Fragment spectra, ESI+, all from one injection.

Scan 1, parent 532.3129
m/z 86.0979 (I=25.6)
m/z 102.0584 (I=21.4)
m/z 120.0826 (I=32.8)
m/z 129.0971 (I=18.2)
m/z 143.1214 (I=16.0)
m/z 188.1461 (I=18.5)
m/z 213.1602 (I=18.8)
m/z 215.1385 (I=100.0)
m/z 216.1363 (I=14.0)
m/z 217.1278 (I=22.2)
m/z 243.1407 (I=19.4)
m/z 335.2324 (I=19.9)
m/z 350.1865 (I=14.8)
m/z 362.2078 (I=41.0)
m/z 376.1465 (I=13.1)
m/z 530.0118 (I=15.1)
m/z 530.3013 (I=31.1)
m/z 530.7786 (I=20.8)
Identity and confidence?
Best ion formula, uncertain: C27H42N5O6+. Eluted at 3.8 min.

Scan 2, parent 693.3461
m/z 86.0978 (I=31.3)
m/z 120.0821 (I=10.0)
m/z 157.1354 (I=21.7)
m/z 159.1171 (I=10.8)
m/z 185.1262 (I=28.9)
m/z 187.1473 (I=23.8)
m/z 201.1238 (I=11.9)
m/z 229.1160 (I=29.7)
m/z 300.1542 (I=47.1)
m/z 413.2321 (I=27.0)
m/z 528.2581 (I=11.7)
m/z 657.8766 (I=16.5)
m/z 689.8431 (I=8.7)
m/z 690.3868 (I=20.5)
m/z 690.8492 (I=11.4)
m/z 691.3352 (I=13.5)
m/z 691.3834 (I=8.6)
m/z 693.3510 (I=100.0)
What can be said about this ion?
By mass alone: 159.1171 C12H15+, 120.0821 C8H10N+. No formula scored well. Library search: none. Eluted at 3.8 min.

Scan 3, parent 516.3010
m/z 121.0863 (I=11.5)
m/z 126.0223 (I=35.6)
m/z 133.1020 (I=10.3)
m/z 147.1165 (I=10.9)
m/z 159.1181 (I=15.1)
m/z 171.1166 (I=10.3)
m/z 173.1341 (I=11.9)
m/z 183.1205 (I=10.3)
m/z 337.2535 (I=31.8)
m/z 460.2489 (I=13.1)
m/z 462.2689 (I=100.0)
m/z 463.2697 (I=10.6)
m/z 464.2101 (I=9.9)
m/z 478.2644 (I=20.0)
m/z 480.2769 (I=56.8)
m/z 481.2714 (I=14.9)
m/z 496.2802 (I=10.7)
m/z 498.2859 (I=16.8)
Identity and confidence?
Best ion formula, uncertain: C26H46NO7S+. Likely class: Steroids and steroid derivatives. Eluted at 3.9 min.
Peak assignments: m/z 121.0863 C5H13O3+; m/z 126.0223 C2H8NO3S+; m/z 133.1020 C10H13+; m/z 147.1165 C11H15+; m/z 159.1181 C12H15+; m/z 171.1166 C13H15+; m/z 173.1341 C13H17+; m/z 183.1205 C11H19S+; m/z 337.2535 C24H33O+ (C2H13NO6S lost); m/z 460.2489 C23H40O7S+•; m/z 462.2689 C26H40NO4S+ (3 H2O lost)
Candidates for C26H45NO7S [M+H]+, with the chance of each: taurohyocholic acid, CC(CCC(=O)NCCS(=O)(=O)O)C1CCC2C3C(O)C(O)C4CC(O)CCC4(C)C3CCC12C 0.14; CC(CCC(=O)NCCS(=O)(=O)O)C1CCC2C3(O)CCC4CC(O)CCC4(C)C3CC(O)C12C 0.06; other 0.80

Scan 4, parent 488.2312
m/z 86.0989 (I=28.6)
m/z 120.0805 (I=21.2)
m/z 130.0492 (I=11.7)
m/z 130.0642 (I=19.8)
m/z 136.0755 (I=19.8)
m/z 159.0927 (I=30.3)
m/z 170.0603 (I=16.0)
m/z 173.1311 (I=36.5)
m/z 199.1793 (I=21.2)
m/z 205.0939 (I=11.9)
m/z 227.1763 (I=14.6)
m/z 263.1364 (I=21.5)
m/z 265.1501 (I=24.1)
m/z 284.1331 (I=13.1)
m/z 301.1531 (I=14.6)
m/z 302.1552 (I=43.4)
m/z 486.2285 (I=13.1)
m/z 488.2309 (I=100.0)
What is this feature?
Best ion formula, uncertain: C27H30N5O4+. A better scan would help confirm this. Eluted at 3.9 min.

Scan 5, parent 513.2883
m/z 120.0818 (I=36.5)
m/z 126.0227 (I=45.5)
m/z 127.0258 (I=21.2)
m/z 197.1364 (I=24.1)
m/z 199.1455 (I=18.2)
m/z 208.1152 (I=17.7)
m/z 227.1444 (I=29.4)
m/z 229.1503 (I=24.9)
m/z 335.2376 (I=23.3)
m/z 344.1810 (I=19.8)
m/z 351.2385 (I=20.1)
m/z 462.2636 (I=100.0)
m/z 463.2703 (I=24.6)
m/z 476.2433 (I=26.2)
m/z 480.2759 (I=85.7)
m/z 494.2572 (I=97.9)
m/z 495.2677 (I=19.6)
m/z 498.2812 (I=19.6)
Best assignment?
Losses from the precursor: C6H10O5 to 351.2385. By mass alone: 120.0818 C8H10N+. No formula scored well. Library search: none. Eluted at 3.9 min.

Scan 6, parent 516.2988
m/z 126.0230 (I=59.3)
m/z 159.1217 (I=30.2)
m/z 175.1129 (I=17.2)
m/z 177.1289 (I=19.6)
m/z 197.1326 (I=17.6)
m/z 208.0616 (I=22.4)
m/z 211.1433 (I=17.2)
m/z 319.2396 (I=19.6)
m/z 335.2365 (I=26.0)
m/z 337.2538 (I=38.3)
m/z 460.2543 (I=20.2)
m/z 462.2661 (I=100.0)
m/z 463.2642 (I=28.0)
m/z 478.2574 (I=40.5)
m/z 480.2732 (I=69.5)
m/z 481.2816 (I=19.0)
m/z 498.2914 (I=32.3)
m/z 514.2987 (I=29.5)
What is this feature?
Ion C26H46NO7S+, likely [M+H]+ of C26H45NO7S; structure open. Eluted at 3.9 min.

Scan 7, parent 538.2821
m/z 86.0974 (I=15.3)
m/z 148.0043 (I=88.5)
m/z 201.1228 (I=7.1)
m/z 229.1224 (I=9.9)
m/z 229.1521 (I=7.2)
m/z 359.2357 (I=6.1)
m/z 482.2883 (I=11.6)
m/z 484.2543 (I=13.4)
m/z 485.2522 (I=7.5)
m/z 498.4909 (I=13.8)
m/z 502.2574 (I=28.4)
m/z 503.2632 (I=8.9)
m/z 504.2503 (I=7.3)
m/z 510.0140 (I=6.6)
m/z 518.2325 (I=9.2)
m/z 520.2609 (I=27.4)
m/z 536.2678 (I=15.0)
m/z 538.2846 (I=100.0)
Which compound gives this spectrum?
Tentatively Taurocholic acid, CC(CCC(=O)NCCS(=O)(=O)O)C1CCC2C3C(O)CC4CC(O)CCC4(C)C3CC(O)C12C or a related isomer (C26H45NO7S, [M+Na]+). Eluted at 4.0 min.

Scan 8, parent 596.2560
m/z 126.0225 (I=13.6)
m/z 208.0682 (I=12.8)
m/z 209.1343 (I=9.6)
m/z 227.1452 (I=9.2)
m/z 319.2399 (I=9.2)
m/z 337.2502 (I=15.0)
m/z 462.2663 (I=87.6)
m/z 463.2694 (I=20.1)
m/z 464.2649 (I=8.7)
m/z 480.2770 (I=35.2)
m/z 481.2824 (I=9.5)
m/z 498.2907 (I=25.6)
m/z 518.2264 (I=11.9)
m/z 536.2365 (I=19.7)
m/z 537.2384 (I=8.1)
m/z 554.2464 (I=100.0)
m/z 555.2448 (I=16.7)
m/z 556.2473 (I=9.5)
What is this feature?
Tentatively 3-Sulfocholyltaurine, CC(CCC(=O)NCCS(=O)(=O)O)C1CCC2C3C(O)CC4CC(OS(=O)(=O)O)CCC4(C)C3CC(O)C12C or a related isomer (C26H45NO10S2, [M+H]+). Likely class: Steroids and steroid derivatives. Eluted at 4.0 min.
Peak assignments: m/z 126.0225 C2H8NO3S+; m/z 209.1343 C16H17+; m/z 464.2649 C25H38NO7+ (CH8O3S2 lost); m/z 498.2907 C26H44NO6S+ (H2O4S lost); m/z 518.2264 C24H40NO7S2+ (C2H6O3 lost); m/z 536.2365 C24H42NO8S2+ (C2H4O2 lost); m/z 554.2464 C24H44NO9S2+ (C2H2O lost)
Candidates for C26H45NO10S2 [M+H]+, with the chance of each: 3-Sulfocholyltaurine, CC(CCC(=O)NCCS(=O)(=O)O)C1CCC2C3C(O)CC4CC(OS(=O)(=O)O)CCC4(C)C3CC(O)C12C 0.19; other 0.81

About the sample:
Species: Mus musculus
MS platform: maXis
Genotype: Iga knockout
Material: feces
Treatment: high-fat diet
Extract: ethanol-water (9:1)
Strain: C57Bl/6
Time: 11 months
Method: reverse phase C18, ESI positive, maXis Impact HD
Health: SI, NASH, obese, no IgA
Antibiotics: none
Study: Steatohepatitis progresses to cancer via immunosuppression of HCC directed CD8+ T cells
